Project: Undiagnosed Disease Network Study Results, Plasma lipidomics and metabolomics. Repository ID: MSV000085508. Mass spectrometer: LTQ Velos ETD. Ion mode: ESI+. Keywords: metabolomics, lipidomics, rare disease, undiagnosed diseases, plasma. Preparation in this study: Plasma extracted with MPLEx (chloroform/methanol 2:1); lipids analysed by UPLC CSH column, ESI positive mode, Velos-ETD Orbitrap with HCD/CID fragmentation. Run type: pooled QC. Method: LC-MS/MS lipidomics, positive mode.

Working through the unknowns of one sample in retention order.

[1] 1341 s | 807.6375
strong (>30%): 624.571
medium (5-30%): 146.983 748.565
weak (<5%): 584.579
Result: Tentatively the lipid SM 40:2;O2 (C45H89N2O6P, [M+Na]+).
Peak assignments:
- 146.983 = C2H5NaO4P+
- 748.565 = C42H80NNaO6P+ (C3H9N lost)

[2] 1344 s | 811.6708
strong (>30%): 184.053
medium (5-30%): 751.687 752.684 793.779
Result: Likely the lipid SM 42:3;O2 (C47H91N2O6P, [M+H]+). A better scan would help confirm this.

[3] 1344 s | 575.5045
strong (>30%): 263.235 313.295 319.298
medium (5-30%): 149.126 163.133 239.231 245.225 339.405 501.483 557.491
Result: Tentative composition C37H67O4+.

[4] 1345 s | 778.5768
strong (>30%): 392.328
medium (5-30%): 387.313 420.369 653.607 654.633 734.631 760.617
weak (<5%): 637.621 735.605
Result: The ion is C45H81NO7P+. A better scan would help confirm this.
Peak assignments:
- 392.328 = C21H47NO3P+

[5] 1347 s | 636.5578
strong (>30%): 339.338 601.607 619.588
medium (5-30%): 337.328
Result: Reads as inorganic or metal-containing ion.

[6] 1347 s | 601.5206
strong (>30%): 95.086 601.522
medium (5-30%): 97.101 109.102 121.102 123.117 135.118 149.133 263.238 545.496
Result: Tentative composition C39H69O4+.
Peak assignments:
- 95.086 = C7H11+
- 97.101 = C7H13+
- 109.102 = C8H13+
- 121.102 = C9H13+
- 123.117 = C9H15+
- 135.118 = C10H15+
- 149.133 = C11H17+
- 263.238 = C18H31O+
- 545.496 = C36H65O3+ (C3H4O lost)
- 601.522 = C39H69O4+ precursor

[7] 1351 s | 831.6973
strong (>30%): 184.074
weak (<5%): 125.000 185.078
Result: Ion C47H96N2O7P+, likely [M+H]+ of C47H95N2O7P; structure open.
Peak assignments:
- 125.000 = C2H6O4P+
- 184.074 = C5H15NO4P+

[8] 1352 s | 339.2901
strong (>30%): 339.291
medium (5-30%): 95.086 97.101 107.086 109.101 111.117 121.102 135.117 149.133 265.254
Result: Ion C21H39O3+, likely [M+H-H2O]+ of C21H40O4; structure open.
Peak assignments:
- 95.086 = C7H11+
- 97.101 = C7H13+
- 107.086 = C8H11+
- 109.101 = C8H13+
- 111.117 = C8H15+
- 121.102 = C9H13+
- 135.117 = C10H15+
- 149.133 = C11H17+ (C10H22O3 lost)
- 265.254 = C18H33O+ (C3H6O2 lost)
- 339.291 = C21H39O3+ precursor

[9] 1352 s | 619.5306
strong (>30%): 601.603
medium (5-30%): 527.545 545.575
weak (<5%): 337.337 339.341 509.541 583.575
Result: Reads as inorganic or metal-containing ion.

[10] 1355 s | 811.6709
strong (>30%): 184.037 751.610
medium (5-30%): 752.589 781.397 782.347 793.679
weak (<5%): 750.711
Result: Likely the lipid SM 42:3;O2 (C47H91N2O6P, [M+H]+). A better scan would help confirm this.
Peak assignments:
- 184.037 = C4H11NO5P+
- 751.610 = C44H84N2O5P+ (C3H8O lost)

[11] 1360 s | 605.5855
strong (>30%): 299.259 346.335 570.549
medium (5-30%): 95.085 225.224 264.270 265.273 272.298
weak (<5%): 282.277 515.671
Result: Reads as inorganic or metal-containing ion. A better scan would help confirm this.

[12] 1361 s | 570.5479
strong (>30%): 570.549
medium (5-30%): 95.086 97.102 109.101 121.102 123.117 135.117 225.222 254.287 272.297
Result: Low-mass fragments fit 135.117 C10H15+, 123.117 C9H15+, 121.102 C9H13+, 109.101 C8H13+, 97.102 C7H13+, 95.086 C7H11+.

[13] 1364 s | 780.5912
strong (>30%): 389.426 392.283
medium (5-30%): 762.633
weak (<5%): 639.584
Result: The ion is C45H83NO7P+. Likely class: Glycerophospholipids. A better scan would help confirm this.
Peak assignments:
- 639.584 = C40H80O3P+ (C5H3NO4 lost)

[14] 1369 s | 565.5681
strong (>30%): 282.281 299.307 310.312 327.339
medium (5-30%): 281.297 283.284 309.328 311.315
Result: Likely N-[2-(hexadecanoylamino)ethyl]octadecanamide, CCCCCCCCCCCCCCCCCC(=O)NCCNC(=O)CCCCCCCCCCCCCCC or a close isomer (C36H72N2O2, [M+H]+).
Peak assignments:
- 281.297 = C18H37N2+
- 282.281 = C18H36NO+
- 299.307 = C18H39N2O+
- 309.328 = C20H41N2+
- 310.312 = C20H40NO+
- 327.339 = C20H43N2O+
Possible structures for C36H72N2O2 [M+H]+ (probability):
- N-[2-(hexadecanoylamino)ethyl]octadecanamide, CCCCCCCCCCCCCCCCCC(=O)NCCNC(=O)CCCCCCCCCCCCCCC (0.73)
- something else (0.27)

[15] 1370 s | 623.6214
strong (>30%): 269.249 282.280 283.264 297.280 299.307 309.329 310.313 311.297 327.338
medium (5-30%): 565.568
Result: Reads as inorganic or metal-containing ion. A better scan would help confirm this.

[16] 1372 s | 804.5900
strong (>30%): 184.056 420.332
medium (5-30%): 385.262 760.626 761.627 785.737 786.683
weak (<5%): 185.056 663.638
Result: The ion is C47H83NO7P+. A better scan would help confirm this.

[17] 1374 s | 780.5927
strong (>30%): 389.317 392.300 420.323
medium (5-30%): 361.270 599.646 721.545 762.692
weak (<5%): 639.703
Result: Tentative composition C45H83NO7P+.

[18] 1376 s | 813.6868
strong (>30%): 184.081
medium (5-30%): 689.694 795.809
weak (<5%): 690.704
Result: Tentative composition C47H94N2O6P+. A better scan would help confirm this.

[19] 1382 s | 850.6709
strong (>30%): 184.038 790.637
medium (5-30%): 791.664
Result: Ion C50H93NO7P+, likely [M+H]+ of C50H92NO7P; structure open. A better scan would help confirm this.
Peak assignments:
- 184.038 = C4H11NO5P+

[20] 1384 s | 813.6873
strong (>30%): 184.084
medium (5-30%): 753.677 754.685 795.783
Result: Tentative composition C47H94N2O6P+. A better scan would help confirm this.

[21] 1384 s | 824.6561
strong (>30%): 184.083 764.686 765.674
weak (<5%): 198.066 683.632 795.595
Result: The ion is C48H91NO7P+. A better scan would help confirm this.

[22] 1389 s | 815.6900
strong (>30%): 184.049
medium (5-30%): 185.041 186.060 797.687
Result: Tentative composition C47H94N2O6P+. What was isolated is the M+2 isotope of that ion.

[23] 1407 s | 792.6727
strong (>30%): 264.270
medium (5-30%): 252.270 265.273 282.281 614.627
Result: Likely the lipid HexCer 42:2;O2 (C48H91NO8, [M+H-H2O]+).
Peak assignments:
- 252.270 = C17H34N+
- 264.270 = C18H34N+
- 282.281 = C18H36NO+
- 614.627 = C42H80NO+ (C6H10O6 lost)

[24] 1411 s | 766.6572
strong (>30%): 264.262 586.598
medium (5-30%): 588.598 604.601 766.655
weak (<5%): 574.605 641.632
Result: The ion is C46H88NO7+. A better scan would help confirm this.

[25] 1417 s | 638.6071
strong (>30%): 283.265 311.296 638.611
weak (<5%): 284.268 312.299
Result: Tentative composition C40H80NO4+.
Peak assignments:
- 283.265 = C18H35O2+
- 311.296 = C20H39O2+
- 638.611 = C40H80NO4+ precursor

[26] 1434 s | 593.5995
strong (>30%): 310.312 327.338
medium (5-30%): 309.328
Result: Likely CCCCCCCCCCCCCCCCCC(=O)NCCNC(=O)CCCCCCCCCCCCCCCCC or a close isomer (C38H76N2O2, [M+H]+).
Peak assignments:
- 309.328 = C20H41N2+
- 310.312 = C20H40NO+
- 327.338 = C20H43N2O+
Possible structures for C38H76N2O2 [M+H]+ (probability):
- CCCCCCCCCCCCCCCCCC(=O)NCCNC(=O)CCCCCCCCCCCCCCCCC (0.75)
- something else (0.25)

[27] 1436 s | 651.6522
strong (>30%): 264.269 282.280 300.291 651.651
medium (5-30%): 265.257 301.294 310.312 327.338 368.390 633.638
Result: Reads as inorganic or metal-containing ion. A better scan would help confirm this.

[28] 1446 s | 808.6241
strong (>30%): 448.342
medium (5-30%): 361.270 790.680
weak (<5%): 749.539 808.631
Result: The ion is C47H87NO7P+. Likely class: Glycerophospholipids. A better scan would help confirm this.
Peak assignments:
- 448.342 = C27H46NO4+
- 808.631 = C47H87NO7P+ precursor

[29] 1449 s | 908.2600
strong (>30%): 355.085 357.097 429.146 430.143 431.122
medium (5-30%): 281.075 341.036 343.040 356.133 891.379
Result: Reads as siloxane background ion. A better scan would help confirm this.

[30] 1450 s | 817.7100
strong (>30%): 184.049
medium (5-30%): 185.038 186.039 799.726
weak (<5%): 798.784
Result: Tentative composition C47H96N2O6P+. What was isolated is the M+2 isotope of that ion.

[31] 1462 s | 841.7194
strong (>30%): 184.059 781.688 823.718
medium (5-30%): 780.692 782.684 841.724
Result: Tentative composition C49H98N2O6P+. A better scan would help confirm this.

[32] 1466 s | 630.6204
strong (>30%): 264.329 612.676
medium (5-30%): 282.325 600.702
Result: Tentative composition C42H80NO2+. A better scan would help confirm this. Much of the strong signal is not assigned to this ion.

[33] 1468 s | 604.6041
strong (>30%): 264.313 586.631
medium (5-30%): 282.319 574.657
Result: Tentative composition C40H78NO2+. A better scan would help confirm this. Much of the strong signal is not assigned to this ion.

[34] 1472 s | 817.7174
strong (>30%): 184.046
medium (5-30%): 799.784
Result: Tentative composition C47H98N2O6P+. A better scan would help confirm this.
